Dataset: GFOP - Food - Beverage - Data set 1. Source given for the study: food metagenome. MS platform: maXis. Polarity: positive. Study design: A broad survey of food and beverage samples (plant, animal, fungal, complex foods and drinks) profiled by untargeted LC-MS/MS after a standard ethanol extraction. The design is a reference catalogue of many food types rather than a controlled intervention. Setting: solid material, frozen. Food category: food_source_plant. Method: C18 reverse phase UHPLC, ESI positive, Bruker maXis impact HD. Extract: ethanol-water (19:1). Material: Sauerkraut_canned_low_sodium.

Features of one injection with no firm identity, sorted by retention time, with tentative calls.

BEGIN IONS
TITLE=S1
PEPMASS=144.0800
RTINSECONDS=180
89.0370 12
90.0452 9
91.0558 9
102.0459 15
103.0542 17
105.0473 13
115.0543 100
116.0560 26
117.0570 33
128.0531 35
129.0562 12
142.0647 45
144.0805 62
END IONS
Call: Fragments with one fitting formula: 142.0647 C10H8N+, 115.0543 C9H7+, 103.0542 C8H7+.

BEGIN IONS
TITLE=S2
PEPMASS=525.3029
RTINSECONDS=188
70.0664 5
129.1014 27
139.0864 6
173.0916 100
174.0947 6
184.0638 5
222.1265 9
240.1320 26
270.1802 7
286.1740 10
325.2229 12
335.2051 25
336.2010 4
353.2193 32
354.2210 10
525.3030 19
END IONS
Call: Fragments with one fitting formula: 173.0916 C7H13N2O3+, 139.0864 C7H11N2O+.

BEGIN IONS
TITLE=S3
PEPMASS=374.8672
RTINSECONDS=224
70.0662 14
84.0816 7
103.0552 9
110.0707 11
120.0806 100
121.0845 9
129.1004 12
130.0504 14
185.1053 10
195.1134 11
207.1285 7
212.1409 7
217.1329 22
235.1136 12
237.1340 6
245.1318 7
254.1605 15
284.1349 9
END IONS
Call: Fragments with one fitting formula: 130.0504 C5H8NO3+, 120.0806 C8H10N+.

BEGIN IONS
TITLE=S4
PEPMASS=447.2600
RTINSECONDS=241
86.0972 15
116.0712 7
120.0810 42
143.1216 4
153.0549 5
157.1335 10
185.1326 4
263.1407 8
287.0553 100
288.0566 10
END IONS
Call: Ion formula probably C23H35N4O5+. Much of the strong signal is not assigned to this ion.

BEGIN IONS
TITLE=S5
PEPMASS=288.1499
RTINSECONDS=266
130.0648 61 C9H8N+
142.0662 9
144.0808 33 C10H10N+
145.0810 8
154.0642 13 C11H8N+
156.0811 13 C11H10N+
159.0906 5
171.0923 32 C11H11N2+
218.0933 11
243.0938 11
244.0964 10
245.1069 21 C17H13N2+ loss of C2H5N
246.1120 6
257.1093 12
259.1220 100
260.1287 22
271.1231 6 C19H15N2+ loss of NH3
273.1383 8
END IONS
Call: Ion C19H18N3+, likely [M+H]+ of C19H17N3; structure open. Class: Harmala alkaloids.
Ranked candidates for C19H17N3 [M+H]+: 1-(1H-indol-3-yl)-2,3,4,9-tetrahydro-1H-pyrido[3,4-b]indole, c1ccc2c(C3NCCc4c3[nH]c3ccccc43)c[nH]c2c1 (0.48) | C1=CC2c3[nH]c4ccccc4c3CCN2Cc2cnccc21 (0.06) | 1-(1H-indol-2-yl)-2,3,4,9-tetrahydro-1H-pyrido[3,4-b]indole, c1ccc2[nH]c(C3NCCc4c3[nH]c3ccccc43)cc2c1 (0.06) | something else (0.40)

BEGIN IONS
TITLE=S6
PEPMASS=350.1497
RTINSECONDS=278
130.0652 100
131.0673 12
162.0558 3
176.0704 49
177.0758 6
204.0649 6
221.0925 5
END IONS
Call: Fragments with one fitting formula: 130.0652 C9H8N+.

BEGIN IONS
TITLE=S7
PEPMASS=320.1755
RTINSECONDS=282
129.0699 6 C10H9+
130.0652 21 C9H8N+
132.0812 7 C9H10N+
144.0806 41 C10H10N+
156.0820 26
157.0857 3
158.0730 5
160.0752 100 C10H10NO+
161.0783 12
186.0884 4
303.1460 8
END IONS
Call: Ion C20H22N3O+, likely [M+H]+ of C20H21N3O; structure open. Class: Indoles and derivatives.

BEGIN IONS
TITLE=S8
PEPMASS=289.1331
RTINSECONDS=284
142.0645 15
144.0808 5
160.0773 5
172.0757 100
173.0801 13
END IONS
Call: Formula candidates: C19H17N2O+ 0.11.
